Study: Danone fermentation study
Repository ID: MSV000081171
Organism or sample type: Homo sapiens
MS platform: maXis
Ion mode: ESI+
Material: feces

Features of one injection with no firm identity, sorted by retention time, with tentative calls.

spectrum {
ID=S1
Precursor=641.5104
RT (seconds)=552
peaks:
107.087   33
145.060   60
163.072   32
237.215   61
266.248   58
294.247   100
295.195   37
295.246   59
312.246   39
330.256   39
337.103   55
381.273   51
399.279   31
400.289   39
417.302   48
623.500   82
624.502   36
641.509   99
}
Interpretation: Tentative composition C36H69N2O7+.

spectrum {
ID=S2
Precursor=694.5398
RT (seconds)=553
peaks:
76.038   5
157.124   5
173.133   6 C13H17+
175.150   5
213.165   5 C16H21+
238.143   6 C13H20NO3+
252.161   9
264.159   5 C15H22NO3+
321.257   12 C24H33+
322.261   6
339.270   20 C24H35O+
340.270   4
414.301   100 C26H40NO3+
415.304   28
691.454   25
692.406   5
692.477   8
694.545   11 C44H72NO5+ precursor
}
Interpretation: Tentative composition C44H72NO5+. (p = 0.74)

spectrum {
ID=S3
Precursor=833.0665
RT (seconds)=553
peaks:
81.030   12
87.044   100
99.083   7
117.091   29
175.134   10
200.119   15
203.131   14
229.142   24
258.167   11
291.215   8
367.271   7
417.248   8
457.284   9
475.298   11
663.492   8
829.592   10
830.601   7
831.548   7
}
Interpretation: Small ions: 117.091 C6H13O2+, 87.044 C4H7O2+. Formula: undetermined. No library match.

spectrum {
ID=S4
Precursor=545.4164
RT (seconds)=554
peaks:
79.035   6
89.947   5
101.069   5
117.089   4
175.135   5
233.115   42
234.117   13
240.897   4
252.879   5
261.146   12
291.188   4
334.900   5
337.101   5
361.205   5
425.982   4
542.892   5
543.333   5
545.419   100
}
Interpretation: Tentative composition C34H57O5+. This scan alone may not settle the call.

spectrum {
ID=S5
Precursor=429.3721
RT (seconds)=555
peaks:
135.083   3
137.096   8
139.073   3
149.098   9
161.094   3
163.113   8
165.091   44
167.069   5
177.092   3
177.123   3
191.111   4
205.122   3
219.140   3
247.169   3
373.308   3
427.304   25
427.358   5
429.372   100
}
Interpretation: The ion is C29H49O2+.

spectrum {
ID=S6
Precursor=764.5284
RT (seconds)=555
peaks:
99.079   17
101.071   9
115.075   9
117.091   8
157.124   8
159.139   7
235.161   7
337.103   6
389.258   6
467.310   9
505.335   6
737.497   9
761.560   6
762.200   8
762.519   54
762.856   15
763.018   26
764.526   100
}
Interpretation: Small ions: 159.139 C9H19O2+, 117.091 C6H13O2+, 101.071 C4H9N2O+. Formula: undetermined. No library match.

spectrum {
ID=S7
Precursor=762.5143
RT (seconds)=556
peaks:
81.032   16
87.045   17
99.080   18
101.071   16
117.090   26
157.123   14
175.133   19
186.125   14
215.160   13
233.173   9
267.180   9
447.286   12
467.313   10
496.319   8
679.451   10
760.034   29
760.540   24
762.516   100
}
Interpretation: Small ions: 157.123 C9H17O2+, 101.071 C4H9N2O+. Formula: undetermined. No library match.

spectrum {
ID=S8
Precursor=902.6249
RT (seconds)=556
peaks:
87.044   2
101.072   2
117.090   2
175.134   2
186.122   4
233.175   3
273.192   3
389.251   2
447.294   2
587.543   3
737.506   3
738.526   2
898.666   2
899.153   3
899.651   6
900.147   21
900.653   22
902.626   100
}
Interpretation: Small ions: 87.044 C4H7O2+. Formula: undetermined. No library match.

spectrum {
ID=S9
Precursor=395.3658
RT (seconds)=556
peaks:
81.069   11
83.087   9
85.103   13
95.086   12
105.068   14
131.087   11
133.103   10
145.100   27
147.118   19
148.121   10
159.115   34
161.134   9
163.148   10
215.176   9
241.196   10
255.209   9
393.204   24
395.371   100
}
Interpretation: Small ions: 163.148 C12H19+, 145.100 C11H13+, 95.086 C7H11+. Formula: undetermined. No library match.

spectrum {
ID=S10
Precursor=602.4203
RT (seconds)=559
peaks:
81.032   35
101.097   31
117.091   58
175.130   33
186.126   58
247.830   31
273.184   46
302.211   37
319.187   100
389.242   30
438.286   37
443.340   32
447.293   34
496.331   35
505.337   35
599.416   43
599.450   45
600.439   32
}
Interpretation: Small ions: 101.097 C6H13O+. Formula: undetermined. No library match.

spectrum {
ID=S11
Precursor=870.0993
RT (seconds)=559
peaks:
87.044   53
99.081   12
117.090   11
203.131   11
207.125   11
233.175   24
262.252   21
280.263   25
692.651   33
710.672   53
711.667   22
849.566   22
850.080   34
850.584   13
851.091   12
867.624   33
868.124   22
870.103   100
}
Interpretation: Small ions: 99.081 C6H11O+, 87.044 C4H7O2+. Formula: undetermined. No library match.

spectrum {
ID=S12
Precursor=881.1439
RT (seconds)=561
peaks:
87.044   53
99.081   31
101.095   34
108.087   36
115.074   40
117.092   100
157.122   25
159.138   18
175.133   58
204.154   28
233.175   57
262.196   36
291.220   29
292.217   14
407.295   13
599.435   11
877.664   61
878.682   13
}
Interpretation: Small ions: 159.138 C9H19O2+, 117.092 C6H13O2+, 99.081 C6H11O+, 87.044 C4H7O2+. Formula: undetermined. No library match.

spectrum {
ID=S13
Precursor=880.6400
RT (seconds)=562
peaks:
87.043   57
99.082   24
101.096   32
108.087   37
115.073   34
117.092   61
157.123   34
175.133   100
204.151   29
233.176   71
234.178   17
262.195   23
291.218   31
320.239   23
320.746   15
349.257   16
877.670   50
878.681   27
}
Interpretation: Small ions: 157.123 C9H17O2+, 117.092 C6H13O2+, 87.043 C4H7O2+. Formula: undetermined. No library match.

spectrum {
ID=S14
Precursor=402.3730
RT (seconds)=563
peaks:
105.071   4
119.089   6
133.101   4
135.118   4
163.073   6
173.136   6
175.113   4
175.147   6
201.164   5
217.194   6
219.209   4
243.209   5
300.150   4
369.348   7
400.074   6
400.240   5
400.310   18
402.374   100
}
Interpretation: Tentative composition C27H48NO+. This scan alone may not settle the call.

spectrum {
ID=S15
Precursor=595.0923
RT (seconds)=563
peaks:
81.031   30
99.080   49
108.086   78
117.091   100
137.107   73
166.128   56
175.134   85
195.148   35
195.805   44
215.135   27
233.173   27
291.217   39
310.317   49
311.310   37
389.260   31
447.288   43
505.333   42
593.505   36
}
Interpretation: Small ions: 137.107 C8H13N2+, 117.091 C6H13O2+. Formula: undetermined. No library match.
